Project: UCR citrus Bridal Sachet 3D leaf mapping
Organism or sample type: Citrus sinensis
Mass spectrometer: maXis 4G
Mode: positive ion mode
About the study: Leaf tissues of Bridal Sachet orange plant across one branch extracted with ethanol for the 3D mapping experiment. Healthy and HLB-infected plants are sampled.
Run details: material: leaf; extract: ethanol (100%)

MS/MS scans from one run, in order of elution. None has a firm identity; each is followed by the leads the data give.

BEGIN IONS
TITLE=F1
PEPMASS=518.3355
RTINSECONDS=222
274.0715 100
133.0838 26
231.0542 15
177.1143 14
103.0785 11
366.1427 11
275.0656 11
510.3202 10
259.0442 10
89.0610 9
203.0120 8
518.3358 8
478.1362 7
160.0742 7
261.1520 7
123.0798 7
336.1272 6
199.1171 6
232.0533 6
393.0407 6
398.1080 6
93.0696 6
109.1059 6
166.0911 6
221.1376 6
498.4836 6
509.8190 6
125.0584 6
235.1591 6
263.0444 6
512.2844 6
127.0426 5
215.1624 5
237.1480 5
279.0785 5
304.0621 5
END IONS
Tentative composition C26H48NO9+. The call may need more than this one scan.

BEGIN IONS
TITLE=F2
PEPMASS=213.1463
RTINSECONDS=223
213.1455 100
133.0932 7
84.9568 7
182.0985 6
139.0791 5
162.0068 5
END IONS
Tentative composition C10H22NaO3+. Another ion of the same compound would help confirm this.

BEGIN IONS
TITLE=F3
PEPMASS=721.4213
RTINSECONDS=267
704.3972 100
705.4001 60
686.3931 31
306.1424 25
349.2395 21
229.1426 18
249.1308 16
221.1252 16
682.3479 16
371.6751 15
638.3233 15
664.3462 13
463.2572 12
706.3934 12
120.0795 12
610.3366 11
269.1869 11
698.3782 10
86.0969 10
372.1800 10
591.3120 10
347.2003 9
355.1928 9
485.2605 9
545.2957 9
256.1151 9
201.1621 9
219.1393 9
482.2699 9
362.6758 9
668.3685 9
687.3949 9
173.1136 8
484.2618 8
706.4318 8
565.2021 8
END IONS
Ion C34H57N8O9+, likely [M+NH4]+ of C34H53N7O9; structure open. Another ion of the same compound would help confirm this.
Fragment ions: 704.3972 C34H54N7O9+ (NH3 lost); 668.3685 C34H50N7O7+ (2 H2O + NH3 lost); 349.2395 C22H29N4+; 219.1393 C14H19O2+; 201.1621 C15H21+; 120.0795 C8H10N+; 86.0969 C5H12N+

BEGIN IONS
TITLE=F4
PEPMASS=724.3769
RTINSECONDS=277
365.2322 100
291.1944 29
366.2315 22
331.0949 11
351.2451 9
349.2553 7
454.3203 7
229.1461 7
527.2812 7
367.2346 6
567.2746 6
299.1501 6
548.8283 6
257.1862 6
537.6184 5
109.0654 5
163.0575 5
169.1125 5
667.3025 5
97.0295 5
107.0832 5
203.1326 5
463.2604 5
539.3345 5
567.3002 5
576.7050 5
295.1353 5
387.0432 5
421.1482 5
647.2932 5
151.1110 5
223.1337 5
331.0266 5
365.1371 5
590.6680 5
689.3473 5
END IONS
Tentative composition C33H58NO16+. Another ion of the same compound would help confirm this.
Fragment ions: 647.2932 C30H47O15+ (C3H11NO lost); 567.3002 C26H47O13+ (C7H11NO3 lost); 527.2812 C27H43O10+ (C6H15NO6 lost); 365.2322 C21H33O5+; 365.1371 C22H21O5+; 349.2553 C18H37O6+; 331.0949 C21H15O4+; 331.0266 C12H11O11+; 291.1944 C18H27O3+; 223.1337 C13H19O3+; 151.1110 C10H15O+; 109.0654 C7H9O+; 97.0295 C5H5O2+

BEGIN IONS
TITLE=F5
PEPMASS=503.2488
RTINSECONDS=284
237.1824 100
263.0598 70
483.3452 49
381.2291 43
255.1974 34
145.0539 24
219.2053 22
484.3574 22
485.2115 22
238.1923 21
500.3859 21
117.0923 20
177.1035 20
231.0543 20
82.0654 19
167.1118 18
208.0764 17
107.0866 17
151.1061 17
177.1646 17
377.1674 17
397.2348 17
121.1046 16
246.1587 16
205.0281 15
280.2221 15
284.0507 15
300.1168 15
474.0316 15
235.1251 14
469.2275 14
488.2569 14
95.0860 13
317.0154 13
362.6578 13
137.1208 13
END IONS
Low-mass fragments fit 151.1061 C5H15N2O3+, 107.0866 C8H11+, 95.0860 C7H11+, 82.0654 C5H8N+.

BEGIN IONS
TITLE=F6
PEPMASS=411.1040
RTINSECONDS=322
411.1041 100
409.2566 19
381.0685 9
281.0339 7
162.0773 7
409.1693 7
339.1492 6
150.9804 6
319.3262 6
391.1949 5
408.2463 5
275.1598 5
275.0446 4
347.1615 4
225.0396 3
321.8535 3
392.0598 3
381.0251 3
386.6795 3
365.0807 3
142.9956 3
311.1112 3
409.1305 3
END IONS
Tentative composition C20H20NaO8+. This scan alone may not settle the call.

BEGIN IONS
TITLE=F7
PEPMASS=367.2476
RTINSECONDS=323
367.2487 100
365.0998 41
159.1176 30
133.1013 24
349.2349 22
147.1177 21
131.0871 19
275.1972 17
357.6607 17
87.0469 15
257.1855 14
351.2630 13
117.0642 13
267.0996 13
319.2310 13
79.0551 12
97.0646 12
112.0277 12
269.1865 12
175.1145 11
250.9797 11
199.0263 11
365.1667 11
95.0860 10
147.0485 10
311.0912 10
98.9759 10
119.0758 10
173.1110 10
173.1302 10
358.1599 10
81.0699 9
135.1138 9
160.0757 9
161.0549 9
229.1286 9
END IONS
Tentative composition C21H35O5+.

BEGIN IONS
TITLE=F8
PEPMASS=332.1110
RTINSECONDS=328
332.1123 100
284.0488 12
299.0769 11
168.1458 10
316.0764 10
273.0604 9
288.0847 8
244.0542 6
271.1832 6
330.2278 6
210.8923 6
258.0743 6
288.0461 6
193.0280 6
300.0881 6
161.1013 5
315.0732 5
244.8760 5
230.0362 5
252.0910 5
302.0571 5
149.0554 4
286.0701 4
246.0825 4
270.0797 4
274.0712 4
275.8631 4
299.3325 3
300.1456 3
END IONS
Tentative composition C17H18NO6+. This scan alone may not settle the call.
